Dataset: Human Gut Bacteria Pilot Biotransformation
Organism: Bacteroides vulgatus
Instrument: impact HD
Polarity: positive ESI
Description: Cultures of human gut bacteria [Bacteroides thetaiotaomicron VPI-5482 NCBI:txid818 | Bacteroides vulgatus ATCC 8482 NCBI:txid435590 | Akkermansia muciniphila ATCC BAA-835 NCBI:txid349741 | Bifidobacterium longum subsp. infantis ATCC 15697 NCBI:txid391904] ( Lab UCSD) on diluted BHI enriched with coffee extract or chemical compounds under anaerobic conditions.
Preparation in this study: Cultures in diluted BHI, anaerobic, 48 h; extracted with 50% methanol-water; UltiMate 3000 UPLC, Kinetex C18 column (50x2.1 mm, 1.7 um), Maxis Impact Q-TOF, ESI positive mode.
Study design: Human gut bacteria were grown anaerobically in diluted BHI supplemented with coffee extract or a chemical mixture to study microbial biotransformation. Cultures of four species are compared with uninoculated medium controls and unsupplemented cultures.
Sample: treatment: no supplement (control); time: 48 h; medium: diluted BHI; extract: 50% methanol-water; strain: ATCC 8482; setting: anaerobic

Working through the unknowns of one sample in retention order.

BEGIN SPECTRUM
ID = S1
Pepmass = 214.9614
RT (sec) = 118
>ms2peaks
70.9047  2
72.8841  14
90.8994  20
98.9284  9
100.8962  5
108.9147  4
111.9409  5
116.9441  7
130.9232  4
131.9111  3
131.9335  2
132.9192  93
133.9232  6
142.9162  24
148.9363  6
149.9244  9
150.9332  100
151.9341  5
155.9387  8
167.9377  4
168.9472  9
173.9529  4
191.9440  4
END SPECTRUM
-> Reads as inorganic or metal-containing ion.

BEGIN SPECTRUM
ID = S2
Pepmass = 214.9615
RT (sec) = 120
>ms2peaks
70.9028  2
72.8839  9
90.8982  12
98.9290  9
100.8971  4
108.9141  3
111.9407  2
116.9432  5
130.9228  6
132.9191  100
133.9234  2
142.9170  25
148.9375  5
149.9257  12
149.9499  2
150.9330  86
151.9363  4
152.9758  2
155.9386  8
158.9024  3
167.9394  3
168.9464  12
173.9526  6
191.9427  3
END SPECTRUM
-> Reads as inorganic or metal-containing ion.

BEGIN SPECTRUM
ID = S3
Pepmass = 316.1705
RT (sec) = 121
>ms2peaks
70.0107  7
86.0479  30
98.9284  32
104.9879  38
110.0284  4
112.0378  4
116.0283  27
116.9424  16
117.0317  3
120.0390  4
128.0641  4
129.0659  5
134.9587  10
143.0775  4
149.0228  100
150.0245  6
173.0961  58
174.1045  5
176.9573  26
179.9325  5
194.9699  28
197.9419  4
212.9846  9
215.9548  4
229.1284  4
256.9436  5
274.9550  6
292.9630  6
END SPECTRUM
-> Candidate ion formulas, none certain: C14H26N3O3S+ (51% of fragment height).

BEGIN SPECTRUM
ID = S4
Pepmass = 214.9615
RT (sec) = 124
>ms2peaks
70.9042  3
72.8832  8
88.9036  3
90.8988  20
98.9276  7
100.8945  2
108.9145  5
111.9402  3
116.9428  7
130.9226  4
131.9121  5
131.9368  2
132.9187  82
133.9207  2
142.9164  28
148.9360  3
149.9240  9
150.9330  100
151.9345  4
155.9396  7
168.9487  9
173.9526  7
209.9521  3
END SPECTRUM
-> Reads as inorganic or metal-containing ion.

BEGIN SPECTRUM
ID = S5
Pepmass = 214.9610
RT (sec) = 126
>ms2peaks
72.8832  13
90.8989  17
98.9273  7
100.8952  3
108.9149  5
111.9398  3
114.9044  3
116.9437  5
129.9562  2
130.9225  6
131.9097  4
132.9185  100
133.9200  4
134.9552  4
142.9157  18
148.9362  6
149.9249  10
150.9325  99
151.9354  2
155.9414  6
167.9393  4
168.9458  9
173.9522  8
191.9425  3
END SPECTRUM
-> Reads as inorganic or metal-containing ion.

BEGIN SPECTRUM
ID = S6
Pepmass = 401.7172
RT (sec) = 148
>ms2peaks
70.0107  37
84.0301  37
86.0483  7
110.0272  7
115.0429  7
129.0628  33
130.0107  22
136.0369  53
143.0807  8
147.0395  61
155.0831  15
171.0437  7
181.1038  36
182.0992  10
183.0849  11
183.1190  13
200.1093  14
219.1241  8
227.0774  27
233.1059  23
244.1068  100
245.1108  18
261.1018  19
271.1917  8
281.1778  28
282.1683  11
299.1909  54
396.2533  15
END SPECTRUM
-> No annotation.

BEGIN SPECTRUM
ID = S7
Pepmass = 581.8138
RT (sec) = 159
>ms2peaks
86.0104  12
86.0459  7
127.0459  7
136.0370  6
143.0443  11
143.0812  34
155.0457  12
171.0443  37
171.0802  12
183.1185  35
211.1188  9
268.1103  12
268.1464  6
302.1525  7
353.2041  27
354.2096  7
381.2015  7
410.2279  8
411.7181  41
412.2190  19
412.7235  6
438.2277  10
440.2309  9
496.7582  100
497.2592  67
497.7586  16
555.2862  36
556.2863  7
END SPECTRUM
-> Unassigned.

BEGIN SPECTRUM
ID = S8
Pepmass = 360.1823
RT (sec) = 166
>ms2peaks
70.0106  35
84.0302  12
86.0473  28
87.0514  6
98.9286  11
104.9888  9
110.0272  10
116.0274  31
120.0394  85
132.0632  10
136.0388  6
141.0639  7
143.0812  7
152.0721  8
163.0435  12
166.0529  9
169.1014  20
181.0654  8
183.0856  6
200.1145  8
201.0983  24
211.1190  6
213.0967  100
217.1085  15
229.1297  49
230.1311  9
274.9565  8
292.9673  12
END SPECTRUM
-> No confident match or formula.

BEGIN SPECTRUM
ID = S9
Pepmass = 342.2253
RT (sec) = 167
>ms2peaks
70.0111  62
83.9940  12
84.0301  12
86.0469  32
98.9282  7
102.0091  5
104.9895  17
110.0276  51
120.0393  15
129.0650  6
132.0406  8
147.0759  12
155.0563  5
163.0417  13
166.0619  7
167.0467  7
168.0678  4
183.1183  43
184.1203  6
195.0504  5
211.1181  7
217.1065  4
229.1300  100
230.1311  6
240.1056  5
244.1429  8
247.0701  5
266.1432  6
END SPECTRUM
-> Not annotated.

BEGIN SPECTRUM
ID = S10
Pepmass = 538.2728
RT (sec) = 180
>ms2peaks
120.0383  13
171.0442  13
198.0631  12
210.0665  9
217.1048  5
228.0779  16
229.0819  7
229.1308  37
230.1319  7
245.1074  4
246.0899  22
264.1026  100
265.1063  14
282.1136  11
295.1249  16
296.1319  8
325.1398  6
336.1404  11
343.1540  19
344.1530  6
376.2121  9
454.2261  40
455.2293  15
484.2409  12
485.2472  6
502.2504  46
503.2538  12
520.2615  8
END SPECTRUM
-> Precursor loses 2 H2O to 502.2504, 3 H2O to 484.2409.

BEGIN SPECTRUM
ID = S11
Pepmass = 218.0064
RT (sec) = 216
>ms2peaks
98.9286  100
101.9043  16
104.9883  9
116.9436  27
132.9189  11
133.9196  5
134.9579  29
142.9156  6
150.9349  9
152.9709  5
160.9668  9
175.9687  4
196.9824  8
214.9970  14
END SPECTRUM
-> Reads as inorganic or metal-containing ion.

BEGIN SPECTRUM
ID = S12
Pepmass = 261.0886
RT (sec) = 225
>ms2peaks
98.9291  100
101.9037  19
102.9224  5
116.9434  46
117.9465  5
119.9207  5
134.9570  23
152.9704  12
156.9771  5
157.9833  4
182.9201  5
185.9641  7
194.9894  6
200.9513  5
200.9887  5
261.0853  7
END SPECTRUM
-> Reads as inorganic or metal-containing ion.

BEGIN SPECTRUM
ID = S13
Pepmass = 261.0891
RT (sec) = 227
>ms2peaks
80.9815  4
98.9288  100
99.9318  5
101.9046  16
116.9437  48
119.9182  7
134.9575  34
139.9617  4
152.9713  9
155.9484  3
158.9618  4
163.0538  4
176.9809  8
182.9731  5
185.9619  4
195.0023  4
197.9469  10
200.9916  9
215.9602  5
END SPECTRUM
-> Reads as inorganic or metal-containing ion.

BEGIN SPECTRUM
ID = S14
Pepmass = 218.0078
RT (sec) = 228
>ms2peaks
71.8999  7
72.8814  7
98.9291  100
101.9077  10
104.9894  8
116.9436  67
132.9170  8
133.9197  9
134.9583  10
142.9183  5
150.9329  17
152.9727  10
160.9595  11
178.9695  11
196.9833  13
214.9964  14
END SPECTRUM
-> Reads as inorganic or metal-containing ion.

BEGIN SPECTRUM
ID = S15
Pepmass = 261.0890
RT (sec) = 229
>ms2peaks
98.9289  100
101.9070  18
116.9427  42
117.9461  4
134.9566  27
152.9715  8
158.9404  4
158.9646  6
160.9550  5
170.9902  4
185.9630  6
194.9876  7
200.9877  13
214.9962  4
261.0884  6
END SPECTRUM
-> Reads as inorganic or metal-containing ion.

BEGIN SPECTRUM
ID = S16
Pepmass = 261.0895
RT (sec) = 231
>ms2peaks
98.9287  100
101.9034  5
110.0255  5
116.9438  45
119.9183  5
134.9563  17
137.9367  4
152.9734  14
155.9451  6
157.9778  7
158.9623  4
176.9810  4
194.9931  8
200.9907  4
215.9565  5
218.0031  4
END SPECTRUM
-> Reads as inorganic or metal-containing ion.

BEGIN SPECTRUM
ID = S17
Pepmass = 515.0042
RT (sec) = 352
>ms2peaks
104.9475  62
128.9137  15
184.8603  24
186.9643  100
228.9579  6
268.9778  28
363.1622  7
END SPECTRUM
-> Reads as inorganic or metal-containing ion.

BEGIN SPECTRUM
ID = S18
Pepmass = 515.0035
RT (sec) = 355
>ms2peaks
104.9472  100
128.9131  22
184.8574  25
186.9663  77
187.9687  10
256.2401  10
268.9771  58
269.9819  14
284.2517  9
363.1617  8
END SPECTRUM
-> Reads as inorganic or metal-containing ion.

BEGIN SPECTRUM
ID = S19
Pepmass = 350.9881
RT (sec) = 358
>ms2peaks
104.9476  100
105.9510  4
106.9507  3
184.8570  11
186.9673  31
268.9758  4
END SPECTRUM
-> Reads as inorganic or metal-containing ion.
